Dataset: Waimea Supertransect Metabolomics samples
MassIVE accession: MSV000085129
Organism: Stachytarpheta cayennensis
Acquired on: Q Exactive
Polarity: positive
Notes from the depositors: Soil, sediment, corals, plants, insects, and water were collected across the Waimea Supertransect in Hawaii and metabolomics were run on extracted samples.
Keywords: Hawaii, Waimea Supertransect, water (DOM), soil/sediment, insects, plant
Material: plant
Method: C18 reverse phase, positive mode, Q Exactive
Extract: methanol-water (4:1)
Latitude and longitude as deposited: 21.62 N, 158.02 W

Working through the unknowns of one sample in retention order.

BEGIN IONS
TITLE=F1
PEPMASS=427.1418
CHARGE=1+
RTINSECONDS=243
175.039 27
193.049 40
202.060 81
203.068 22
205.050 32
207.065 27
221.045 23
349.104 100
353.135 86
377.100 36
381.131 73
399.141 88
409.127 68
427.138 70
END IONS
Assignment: Likely metal adduct ion. (p = 0.52)

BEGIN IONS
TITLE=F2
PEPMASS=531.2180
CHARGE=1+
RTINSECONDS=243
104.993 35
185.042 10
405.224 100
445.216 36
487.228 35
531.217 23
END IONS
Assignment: Best ion formula, uncertain: C26H36NaO10+. A better scan would help confirm this.

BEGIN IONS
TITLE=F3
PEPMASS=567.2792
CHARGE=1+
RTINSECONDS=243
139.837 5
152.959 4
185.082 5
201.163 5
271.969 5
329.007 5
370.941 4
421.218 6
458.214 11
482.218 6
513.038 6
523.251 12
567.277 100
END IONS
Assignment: Best ion formula, uncertain: C27H44NaO11+. Another ion of the same compound would help confirm this.

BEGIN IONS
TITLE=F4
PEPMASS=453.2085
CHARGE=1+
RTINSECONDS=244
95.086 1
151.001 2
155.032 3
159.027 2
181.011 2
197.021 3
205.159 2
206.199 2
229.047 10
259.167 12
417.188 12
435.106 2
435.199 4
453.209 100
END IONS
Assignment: Best ion formula, uncertain: C21H34NaO9+. (p = 0.80).
Fragment ions: 95.086 = C7H11+; 151.001 = C5H4NaO4+; 155.032 = C5H8NaO4+; 159.027 = C4H8NaO5+; 181.011 = C6H6NaO5+; 205.159 = C14H21O+; 259.167 = C15H24NaO2+ (loss of C6H10O7); 435.199 = C21H32NaO8+ (loss of H2O); 453.209 = precursor

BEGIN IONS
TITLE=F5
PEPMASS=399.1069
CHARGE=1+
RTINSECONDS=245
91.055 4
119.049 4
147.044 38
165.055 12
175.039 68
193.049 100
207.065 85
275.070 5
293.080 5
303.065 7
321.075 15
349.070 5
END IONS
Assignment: Best ion formula, uncertain: C21H19O8+. (p = 0.54).
Fragment ions: 91.055 = C7H7+; 119.049 = C8H7O+; 147.044 = C9H7O2+; 165.055 = C9H9O3+; 175.039 = C10H7O3+; 193.049 = C10H9O4+; 207.065 = C11H11O4+ (loss of C10H8O4); 275.070 = C18H11O3+ (loss of C3H8O5); 303.065 = C19H11O4+ (loss of C2H8O4); 321.075 = C19H13O5+ (loss of C2H6O3)

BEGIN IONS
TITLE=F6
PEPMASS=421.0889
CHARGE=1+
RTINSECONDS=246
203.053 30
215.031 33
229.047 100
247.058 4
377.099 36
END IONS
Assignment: Mass differences fit CO2 to 377.099. Formula candidates: C21H18NaO8+ 0.72; C19H21N2O5S2+ 0.15. The first would be C21H18O8 as [M+Na]+. Assuming C21H18NaO8+: fragment formulas: 377.099 C20H18NaO6+, 247.058 C11H12NaO5+, 229.047 C11H10NaO4+, 215.031 C10H8NaO4+.

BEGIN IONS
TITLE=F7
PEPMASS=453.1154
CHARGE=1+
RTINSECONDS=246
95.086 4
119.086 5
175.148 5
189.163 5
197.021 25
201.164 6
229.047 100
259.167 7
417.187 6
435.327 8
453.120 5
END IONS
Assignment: Likely formula C22H22O9 ([M+Na]+, ion C22H22NaO9+). (p = 0.88).
Fragment ions: 95.086 = C7H11+; 119.086 = C9H11+; 197.021 = C10H6NaO3+; 229.047 = C11H10NaO4+; 453.120 = precursor

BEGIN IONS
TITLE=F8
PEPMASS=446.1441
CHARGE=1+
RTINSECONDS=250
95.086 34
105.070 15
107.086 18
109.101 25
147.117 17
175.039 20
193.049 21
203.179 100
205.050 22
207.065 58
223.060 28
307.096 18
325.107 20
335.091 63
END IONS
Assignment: Ion formula C22H24NO9+; adduct and structure open. (p = 0.92).
Fragment ions: 95.086 = C7H11+; 105.070 = C8H9+; 107.086 = C8H11+; 109.101 = C8H13+; 147.117 = C11H15+; 175.039 = C10H7O3+; 193.049 = C10H9O4+; 205.050 = C11H9O4+; 207.065 = C11H11O4+; 223.060 = C11H11O5+; 307.096 = C19H15O4+ (loss of C3H9NO5); 325.107 = C19H17O5+ (loss of C3H7NO4); 335.091 = C20H15O5+ (loss of C2H9NO4)

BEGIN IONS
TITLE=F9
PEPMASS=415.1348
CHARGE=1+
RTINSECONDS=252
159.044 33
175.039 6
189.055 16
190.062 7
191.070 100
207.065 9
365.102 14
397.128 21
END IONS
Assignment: Best ion formula, uncertain: C20H24NaO8+. Another ion of the same compound would help confirm this. (p = 0.67).
Fragment ions: 159.044 = C10H7O2+; 175.039 = C10H7O3+; 189.055 = C11H9O3+; 191.070 = C11H11O3+; 207.065 = C11H11O4+

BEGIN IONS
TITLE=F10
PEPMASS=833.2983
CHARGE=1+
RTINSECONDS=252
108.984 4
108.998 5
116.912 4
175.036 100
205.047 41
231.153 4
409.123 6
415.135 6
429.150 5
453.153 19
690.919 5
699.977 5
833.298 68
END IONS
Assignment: Likely formula C42H50O16 ([M+Na]+, ion C42H50NaO16+). (p = 0.81).
Ranked candidates for C42H50O16 [M+Na]+: COc1cc(C(O)C(CO)Oc2c(OC)cc(C3OCC4C(c5cc(OC)c(OC(CO)C(O)c6ccc(O)c(OC)c6)c(OC)c5)OCC34)cc2OC)ccc1O 0.22; COc1cc(C(O)C(CO)Oc2ccc(C(O)C(CO)Oc3c(OC)cc(C4OCC5C(c6cc(OC)c(O)c(OC)c6)OCC45)cc3OC)cc2OC)ccc1O 0.06; COc1cc(C(O)C(CO)Oc2c(OC)cc(C(O)C(CO)Oc3c(OC)cc(C4Oc5c(OC)cc(C=CCO)cc5C4CO)cc3OC)cc2OC)ccc1O 0.05; COc1cc(C(O)C(CO)Oc2c(OC)cc(C3OCC4C(c5cc(OC)c(OC(CO)C(O)c6cccc(O)c6OC)c(OC)c5)OCC34)cc2OC)ccc1O 0.04; none of these 0.63
Fragment ions: 175.036 = C8H8NaO3+; 205.047 = C9H10NaO4+; 409.123 = C30H17O2+; 415.135 = C29H19O3+; 429.150 = C30H21O3+; 453.153 = C23H26NaO8+; 833.298 = precursor

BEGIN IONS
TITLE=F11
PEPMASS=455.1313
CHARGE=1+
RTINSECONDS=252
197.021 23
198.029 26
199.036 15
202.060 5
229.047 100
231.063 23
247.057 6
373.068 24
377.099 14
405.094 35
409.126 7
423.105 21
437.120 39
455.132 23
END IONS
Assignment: Best ion formula, uncertain: C22H24NaO9+. (p = 0.66).
Fragment ions: 197.021 = C10H6NaO3+; 198.029 = C10H7NaO3+•; 199.036 = C10H8NaO3+; 229.047 = C11H10NaO4+; 231.063 = C11H12NaO4+; 377.099 = C20H18NaO6+ (loss of C2H6O3); 409.126 = C21H22NaO7+ (loss of CH2O2); 423.105 = C21H20NaO8+ (loss of CH4O); 437.120 = C22H22NaO8+ (loss of H2O); 455.132 = precursor

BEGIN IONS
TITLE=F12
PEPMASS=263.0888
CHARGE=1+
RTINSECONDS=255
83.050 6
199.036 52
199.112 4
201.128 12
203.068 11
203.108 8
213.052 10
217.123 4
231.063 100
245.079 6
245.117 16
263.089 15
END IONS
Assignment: Mass differences fit CH4O to 231.063, C2H4O2 to 203.068. Small ions: 83.050 C5H7O+. Formula candidates: C12H16NaO5+ 0.18.

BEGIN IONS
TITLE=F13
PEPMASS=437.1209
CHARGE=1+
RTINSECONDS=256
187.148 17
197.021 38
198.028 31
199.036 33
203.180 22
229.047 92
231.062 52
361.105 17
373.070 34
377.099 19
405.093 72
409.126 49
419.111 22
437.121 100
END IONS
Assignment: Likely formula C22H22O8 ([M+Na]+, ion C22H22NaO8+). (p = 0.86).
Fragment ions: 187.148 = C14H19+; 197.021 = C10H6NaO3+; 198.028 = C10H7NaO3+•; 199.036 = C10H8NaO3+; 229.047 = C11H10NaO4+; 231.062 = C11H12NaO4+; 361.105 = C20H18NaO5+ (loss of C2H4O3); 409.126 = C21H22NaO7+ (loss of CO); 419.111 = C22H20NaO7+ (loss of H2O); 437.121 = precursor

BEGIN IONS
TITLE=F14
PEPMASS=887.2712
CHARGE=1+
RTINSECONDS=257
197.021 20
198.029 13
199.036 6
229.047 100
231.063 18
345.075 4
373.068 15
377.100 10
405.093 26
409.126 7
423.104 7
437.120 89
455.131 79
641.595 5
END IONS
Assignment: Best ion formula, uncertain: C44H48NaO18+. (p = 0.70).
Fragment ions: 197.021 = C10H6NaO3+; 198.029 = C10H7NaO3+•; 199.036 = C10H8NaO3+; 229.047 = C11H10NaO4+; 231.063 = C11H12NaO4+; 345.075 = C19H14NaO5+; 373.068 = C20H14NaO6+; 377.100 = C20H18NaO6+; 409.126 = C21H22NaO7+; 437.120 = C22H22NaO8+; 455.131 = C22H24NaO9+

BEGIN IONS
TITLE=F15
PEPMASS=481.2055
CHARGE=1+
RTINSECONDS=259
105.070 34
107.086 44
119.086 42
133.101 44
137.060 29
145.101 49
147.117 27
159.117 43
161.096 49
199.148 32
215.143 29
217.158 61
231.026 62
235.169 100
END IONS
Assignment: Best ion formula, uncertain: C24H33O10+. (p = 0.69).
Fragment ions: 105.070 = C8H9+; 107.086 = C8H11+; 119.086 = C9H11+; 133.101 = C10H13+; 137.060 = C8H9O2+; 145.101 = C11H13+; 147.117 = C11H15+; 159.117 = C12H15+; 161.096 = C11H13O+; 199.148 = C15H19+; 215.143 = C15H19O+; 217.158 = C15H21O+; 235.169 = C15H23O2+
